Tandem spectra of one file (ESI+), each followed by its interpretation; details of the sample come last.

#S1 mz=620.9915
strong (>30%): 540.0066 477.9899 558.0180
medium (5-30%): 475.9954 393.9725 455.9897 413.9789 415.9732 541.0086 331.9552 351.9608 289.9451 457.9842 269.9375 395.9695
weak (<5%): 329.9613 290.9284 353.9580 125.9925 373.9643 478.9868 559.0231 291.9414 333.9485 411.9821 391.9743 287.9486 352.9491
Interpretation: Reads as inorganic or metal-containing ion. Estimated probability 0.80. Elutes at 3.4 min.

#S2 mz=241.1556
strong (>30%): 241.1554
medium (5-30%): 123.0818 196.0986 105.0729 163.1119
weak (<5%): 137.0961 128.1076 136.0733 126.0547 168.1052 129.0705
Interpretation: The ion is C12H21N2O3+. This scan alone may not settle the call. Estimated probability 0.92. Elutes at 0.4 min.
Annotated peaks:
- m/z 105.0729 C8H9+
- m/z 126.0547 C6H8NO2+
- m/z 128.1076 C7H14NO+
- m/z 129.0705 C10H9+
- m/z 137.0961 C9H13O+
- m/z 163.1119 C11H15O+ (loss of CH6N2O2)
- m/z 168.1052 C9H14NO2+ (loss of C3H7NO)
- m/z 196.0986 C10H14NO3+ (loss of C2H7N)
- m/z 241.1554 C12H21N2O3+ (precursor)

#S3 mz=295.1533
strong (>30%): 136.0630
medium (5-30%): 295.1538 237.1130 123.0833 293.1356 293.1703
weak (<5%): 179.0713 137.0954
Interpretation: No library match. Candidate ion formulas, none certain: C11H23N2O7+ (90% of fragment height). Elutes at 1.2 min.

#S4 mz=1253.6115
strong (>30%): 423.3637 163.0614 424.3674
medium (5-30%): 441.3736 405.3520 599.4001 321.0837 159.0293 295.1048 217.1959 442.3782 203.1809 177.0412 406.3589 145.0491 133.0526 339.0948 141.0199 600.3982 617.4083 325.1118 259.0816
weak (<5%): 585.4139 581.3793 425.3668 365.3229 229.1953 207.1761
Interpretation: [M+H]+ of C59H96O28; a weak lead is CC1(C)CC(OC2OCC(O)C(O)C2OC2OC(CO)C(O)C(O)C2O)C2(C)CCC3(C)C(=CCC4C5(C)CCC(OC6OC(C(=O)O)C(O)C(O)C6OC6OC(CO)C(O)C(O)C6OC6OC(CO)C(O)C(O)C6O)C(C)(CO)C5CCC43C)C2C1 or something close to it. Estimated probability 0.51. Elutes at 4.7 min.
Annotated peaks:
- m/z 133.0526 C5H9O4+
- m/z 141.0199 C6H5O4+
- m/z 159.0293 C6H7O5+
- m/z 163.0614 C6H11O5+
- m/z 177.0412 C6H9O6+
- m/z 203.1809 C15H23+
- m/z 217.1959 C16H25+
- m/z 259.0816 C11H15O7+
- m/z 295.1048 C11H19O9+
- m/z 321.0837 C12H17O10+
- m/z 325.1118 C19H17O5+
- m/z 339.0948 C12H19O11+
- m/z 405.3520 C30H45+
- m/z 423.3637 C30H47O+
- m/z 441.3736 C30H49O2+

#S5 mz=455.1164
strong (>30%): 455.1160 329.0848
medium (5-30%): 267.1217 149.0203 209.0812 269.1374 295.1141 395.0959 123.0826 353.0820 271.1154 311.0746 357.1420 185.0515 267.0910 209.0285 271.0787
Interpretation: [M+Na]+ of C18H24O12; a weak lead is Licoagroside B, Cc1occc(=O)c1OC1OC(COC(=O)CC(C)(O)CC(=O)O)C(O)C(O)C1O or something close to it. Estimated probability 0.70. Elutes at 3.1 min.
Ranked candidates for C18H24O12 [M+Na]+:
- 0.70 Licoagroside B, Cc1occc(=O)c1OC1OC(COC(=O)CC(C)(O)CC(=O)O)C(O)C(O)C1O
- 0.30 not listed
Annotated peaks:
- m/z 209.0285 C4H10NaO8+
- m/z 267.0910 C13H15O6+
- m/z 267.1217 C12H20NaO5+
- m/z 271.1154 C11H20NaO6+
- m/z 311.0746 C12H16NaO8+
- m/z 329.0848 C12H18NaO9+
- m/z 395.0959 C16H20NaO10+ (loss of C2H4O2)
- m/z 455.1160 C18H24NaO12+ (precursor)

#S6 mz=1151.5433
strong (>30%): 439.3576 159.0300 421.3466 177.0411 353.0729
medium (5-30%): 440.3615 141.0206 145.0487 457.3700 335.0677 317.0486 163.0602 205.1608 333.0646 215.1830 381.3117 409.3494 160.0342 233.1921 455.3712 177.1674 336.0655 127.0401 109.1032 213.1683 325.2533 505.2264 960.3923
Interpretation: C54H87O26+; most likely C54H86O26 as [M+H]+. No structure assigned. Likely class: Prenol lipids. Estimated probability 0.84. Elutes at 4.3 min.
Annotated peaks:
- m/z 109.1032 C8H13+
- m/z 127.0401 C6H7O3+
- m/z 141.0206 C6H5O4+
- m/z 159.0300 C6H7O5+
- m/z 163.0602 C6H11O5+
- m/z 177.0411 C6H9O6+
- m/z 177.1674 C13H21+
- m/z 205.1608 C14H21O+
- m/z 213.1683 C16H21+
- m/z 215.1830 C16H23+
- m/z 233.1921 C16H25O+
- m/z 325.2533 C23H33O+
- m/z 333.0646 C16H13O8+
- m/z 335.0677 C12H15O11+
- m/z 409.3494 C29H45O+
- m/z 421.3466 C30H45O+
- m/z 439.3576 C30H47O2+
- m/z 455.3712 C34H47+
- m/z 457.3700 C30H49O3+

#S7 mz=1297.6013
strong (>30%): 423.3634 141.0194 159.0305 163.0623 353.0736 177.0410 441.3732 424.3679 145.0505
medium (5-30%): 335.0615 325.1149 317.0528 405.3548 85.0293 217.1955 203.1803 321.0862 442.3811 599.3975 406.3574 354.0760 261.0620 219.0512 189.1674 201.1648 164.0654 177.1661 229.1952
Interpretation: [M+H]+ of C60H96O30; a weak lead is Ladyginoside D, CC1(C)CCC2(C(=O)OC3OC(COC4OC(CO)C(OC5OC(CO)C(O)C(O)C5O)C(O)C4O)C(O)C(O)C3O)CCC3(C)C(=CCC4C5(C)CCC(OC6OC(C(=O)O)C(OC7OC(CO)C(O)C(O)C7O)C(O)C6O)C(C)(CO)C5CCC43C)C2C1 or something close to it. Estimated probability 0.51. Elutes at 4.4 min.
Annotated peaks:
- m/z 85.0293 C4H5O2+
- m/z 141.0194 C6H5O4+
- m/z 145.0505 C6H9O4+
- m/z 159.0305 C6H7O5+
- m/z 163.0623 C6H11O5+
- m/z 177.0410 C6H9O6+
- m/z 177.1661 C13H21+
- m/z 189.1674 C14H21+
- m/z 201.1648 C15H21+
- m/z 203.1803 C15H23+
- m/z 217.1955 C16H25+
- m/z 219.0512 C8H11O7+
- m/z 229.1952 C17H25+
- m/z 261.0620 C10H13O8+
- m/z 317.0528 C12H13O10+
- m/z 321.0862 C12H17O10+
- m/z 325.1149 C12H21O10+
- m/z 405.3548 C30H45+
- m/z 423.3634 C30H47O+
- m/z 441.3732 C30H49O2+

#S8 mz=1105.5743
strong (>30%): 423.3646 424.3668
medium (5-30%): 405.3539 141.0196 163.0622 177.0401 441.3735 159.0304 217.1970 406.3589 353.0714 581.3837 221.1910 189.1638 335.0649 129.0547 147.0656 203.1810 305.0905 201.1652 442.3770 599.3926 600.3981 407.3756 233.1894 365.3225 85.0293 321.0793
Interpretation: [M+H]+ of C54H88O23; a weak lead is CC1OC(OC2C(OC3C(OC4C(OC5CCC6(C)C(CCC7(C)C6CC=C6C8CC(C)(C)CC(O)C8(C)CCC67C)C5(C)CO)OC(C(=O)O)C(O)C4O)OC(CO)C(O)C3O)OC(CO)C(O)C2O)C(O)C(O)C1O or something close to it. Likely class: Prenol lipids. Estimated probability 0.52. Elutes at 4.9 min.
Ranked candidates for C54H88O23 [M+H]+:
- 0.09 Primulic acid, CC1OC(OC2C(OC3CCC4(C)C(CCC5(C)C4CC=C4C6CC(C)(C)CCC6(CO)C(O)CC45C)C3(C)C)OC(C(=O)O)C(OC3OC(COC4OC(CO)C(O)C(O)C4O)C(O)C(O)C3O)C2O)C(O)C(O)C1O
- 0.07 CC1OC(OC2C(OC3OC(CO)C(O)C(O)C3OC3OC(CO)C(O)C(O)C3O)OC(C(=O)OC3CCC4(C)C(CCC5(C)C4CC=C4C6CC(C)(C)CCC6(CO)C(O)CC45C)C3(C)C)C(O)C2O)C(O)C(O)C1O
- 0.05 CC1OC(OC2C(OC3C(OC4C(OC5CCC6(C)C(CCC7(C)C6CC=C6C8CC(C)(C)CC(O)C8(C)CCC67C)C5(C)CO)OC(C(=O)O)C(O)C4O)OC(CO)C(O)C3O)OC(CO)C(O)C2O)C(O)C(O)C1O
- 0.05 Comploside II, CC1OC(OC2C(OC3C(OC4CCC5(C)C(CCC6(C)C5CC=C5C7CC(C)(C)CC(OC8OC(CO)C(O)C(O)C8O)C7(C)CCC56C)C4(C)CO)OC(C(=O)O)C(O)C3O)OC(CO)C(O)C2O)C(O)C(O)C1O
- 0.74 not listed
Annotated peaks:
- m/z 85.0293 C4H5O2+
- m/z 129.0547 C6H9O3+
- m/z 141.0196 C6H5O4+
- m/z 147.0656 C6H11O4+
- m/z 159.0304 C6H7O5+
- m/z 163.0622 C6H11O5+
- m/z 177.0401 C6H9O6+
- m/z 189.1638 C14H21+
- m/z 201.1652 C15H21+
- m/z 203.1810 C15H23+
- m/z 217.1970 C16H25+
- m/z 221.1910 C15H25O+
- m/z 305.0905 C12H17O9+
- m/z 321.0793 C19H13O5+
- m/z 335.0649 C12H15O11+
- m/z 365.3225 C27H41+
- m/z 405.3539 C30H45+
- m/z 407.3756 C30H47+
- m/z 423.3646 C30H47O+
- m/z 441.3735 C30H49O2+

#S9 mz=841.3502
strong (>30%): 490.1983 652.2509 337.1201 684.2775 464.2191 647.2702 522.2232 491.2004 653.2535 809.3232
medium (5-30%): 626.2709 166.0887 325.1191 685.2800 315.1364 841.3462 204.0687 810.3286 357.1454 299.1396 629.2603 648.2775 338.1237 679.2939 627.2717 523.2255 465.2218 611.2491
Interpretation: [M+H]+ of C41H52N4O15; a weak lead is COC(=O)C1C(=O)c2c([nH]c(Cc3[nH]c(C=O)c(C)c3CCOC3OC(CO)C(O)C(O)C3O)c2C)C1c1[nH]c(CC2NC(=O)C(C(O)CO)=C2C)c(C)c1CCC(=O)O or something close to it. Likely class: Tetrapyrroles and derivatives. Estimated probability 0.69. Elutes at 4.1 min.
Ranked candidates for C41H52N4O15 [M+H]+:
- 0.69 COC(=O)C1C(=O)c2c([nH]c(Cc3[nH]c(C=O)c(C)c3CCOC3OC(CO)C(O)C(O)C3O)c2C)C1c1[nH]c(CC2NC(=O)C(C(O)CO)=C2C)c(C)c1CCC(=O)O
- 0.31 not listed
Annotated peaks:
- m/z 166.0887 C9H12NO2+
- m/z 204.0687 C11H10NO3+

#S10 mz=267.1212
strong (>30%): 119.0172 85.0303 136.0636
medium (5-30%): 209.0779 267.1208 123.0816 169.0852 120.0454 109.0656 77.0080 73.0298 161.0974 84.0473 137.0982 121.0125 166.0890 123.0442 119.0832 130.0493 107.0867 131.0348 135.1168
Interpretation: Best ion formula, uncertain: C12H20NaO5+. Another ion of the same compound would help confirm this. Much of the strong signal is not assigned to this ion. Elutes at 0.6 min.

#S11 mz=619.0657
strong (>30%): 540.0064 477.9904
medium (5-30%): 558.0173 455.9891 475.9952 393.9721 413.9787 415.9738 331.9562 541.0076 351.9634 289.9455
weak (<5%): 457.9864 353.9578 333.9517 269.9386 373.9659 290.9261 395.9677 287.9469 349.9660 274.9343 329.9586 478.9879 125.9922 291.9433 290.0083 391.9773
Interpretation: Reads as inorganic or metal-containing ion. Estimated probability 0.80. Elutes at 3.5 min.

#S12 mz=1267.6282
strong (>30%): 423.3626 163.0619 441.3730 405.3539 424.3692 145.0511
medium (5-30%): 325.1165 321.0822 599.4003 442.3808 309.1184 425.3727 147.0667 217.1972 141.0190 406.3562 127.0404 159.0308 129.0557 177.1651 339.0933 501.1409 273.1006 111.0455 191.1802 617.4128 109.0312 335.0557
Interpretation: [M+H]+ of C60H98O28; a weak lead is CC1OC(OC2C(OC3C(OC4CCC5(C)C(CCC6(C)C5CC=C5C7CC(C)(C)CC(OC8OC(CO)C(O)C(O)C8OC8OC(CO)C(O)C(O)C8O)C7(C)CCC56C)C4(C)CO)OC(C(=O)O)C(O)C3O)OC(CO)C(O)C2O)C(O)C(O)C1O or something close to it. Likely class: Prenol lipids. Estimated probability 0.51. Elutes at 4.5 min.
Annotated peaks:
- m/z 109.0312 C6H5O2+
- m/z 111.0455 C6H7O2+
- m/z 127.0404 C6H7O3+
- m/z 129.0557 C6H9O3+
- m/z 141.0190 C6H5O4+
- m/z 145.0511 C6H9O4+
- m/z 147.0667 C6H11O4+
- m/z 159.0308 C6H7O5+
- m/z 163.0619 C6H11O5+
- m/z 177.1651 C13H21+
- m/z 191.1802 C14H23+
- m/z 217.1972 C16H25+
- m/z 273.1006 C12H17O7+
- m/z 325.1165 C12H21O10+
- m/z 405.3539 C30H45+
- m/z 423.3626 C30H47O+
- m/z 441.3730 C30H49O2+

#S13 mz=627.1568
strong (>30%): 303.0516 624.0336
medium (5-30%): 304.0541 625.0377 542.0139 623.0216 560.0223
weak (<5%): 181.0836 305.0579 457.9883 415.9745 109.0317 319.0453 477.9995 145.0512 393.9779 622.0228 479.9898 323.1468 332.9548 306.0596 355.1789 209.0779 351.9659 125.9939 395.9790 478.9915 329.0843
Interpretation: Best ion formula, uncertain: C27H31O17+. Elutes at 3.6 min.

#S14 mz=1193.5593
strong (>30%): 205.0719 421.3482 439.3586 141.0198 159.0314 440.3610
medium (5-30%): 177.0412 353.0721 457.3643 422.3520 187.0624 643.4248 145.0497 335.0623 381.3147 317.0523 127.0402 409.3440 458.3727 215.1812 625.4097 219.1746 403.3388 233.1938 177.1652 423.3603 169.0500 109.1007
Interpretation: C56H89O27+; most likely C56H88O27 as [M+H]+. No structure assigned. Estimated probability 0.85. Elutes at 4.6 min.
Annotated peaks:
- m/z 109.1007 C8H13+
- m/z 127.0402 C6H7O3+
- m/z 141.0198 C6H5O4+
- m/z 145.0497 C6H9O4+
- m/z 159.0314 C6H7O5+
- m/z 169.0500 C8H9O4+
- m/z 177.0412 C6H9O6+
- m/z 177.1652 C13H21+
- m/z 187.0624 C8H11O5+
- m/z 205.0719 C8H13O6+
- m/z 215.1812 C16H23+
- m/z 219.1746 C15H23O+
- m/z 233.1938 C16H25O+
- m/z 317.0523 C12H13O10+
- m/z 403.3388 C30H43+
- m/z 421.3482 C30H45O+
- m/z 439.3586 C30H47O2+

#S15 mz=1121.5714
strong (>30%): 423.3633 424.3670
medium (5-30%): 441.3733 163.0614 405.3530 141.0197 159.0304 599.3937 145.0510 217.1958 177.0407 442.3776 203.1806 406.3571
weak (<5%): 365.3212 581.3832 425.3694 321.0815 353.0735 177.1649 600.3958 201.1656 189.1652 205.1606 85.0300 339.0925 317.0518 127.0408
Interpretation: [M+H]+ of C54H88O24; a weak lead is Camellioside D, CC1(C)CCC2(CO)C(O)CC3(C)C(=CCC4C5(C)CCC(OC6OC(C(=O)O)C(O)C(OC7OC(CO)C(O)C(O)C7OC7OC(CO)C(O)C(O)C7O)C6OC6OC(CO)C(O)C(O)C6O)C(C)(C)C5CCC43C)C2C1 or something close to it. Likely class: Prenol lipids. Estimated probability 0.52. Elutes at 4.8 min.
Ranked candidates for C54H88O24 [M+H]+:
- 0.07 Camellioside D, CC1(C)CCC2(CO)C(O)CC3(C)C(=CCC4C5(C)CCC(OC6OC(C(=O)O)C(O)C(OC7OC(CO)C(O)C(O)C7OC7OC(CO)C(O)C(O)C7O)C6OC6OC(CO)C(O)C(O)C6O)C(C)(C)C5CCC43C)C2C1
- 0.03 CC1(C)CC(OC2OC(CO)C(O)C(O)C2O)C2(C)CCC3(C)C(=CCC4C5(C)CCC(OC6OC(C(=O)O)C(O)C(O)C6OC6OC(CO)C(O)C(O)C6OC6OC(CO)C(O)C(O)C6O)C(C)(CO)C5CCC43C)C2C1 (in silico)
- 0.90 not listed
Annotated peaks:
- m/z 141.0197 C6H5O4+
- m/z 145.0510 C6H9O4+
- m/z 159.0304 C6H7O5+
- m/z 163.0614 C6H11O5+
- m/z 177.0407 C6H9O6+
- m/z 177.1649 C13H21+
- m/z 201.1656 C15H21+
- m/z 203.1806 C15H23+
- m/z 217.1958 C16H25+
- m/z 365.3212 C27H41+
- m/z 405.3530 C30H45+
- m/z 423.3633 C30H47O+
- m/z 441.3733 C30H49O2+

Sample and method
Organism: Vigna unguiculata
Instrument: maXis
Strain: TUKARA
Extract: methanol
Title: legume consumption untargeted MS data
Repository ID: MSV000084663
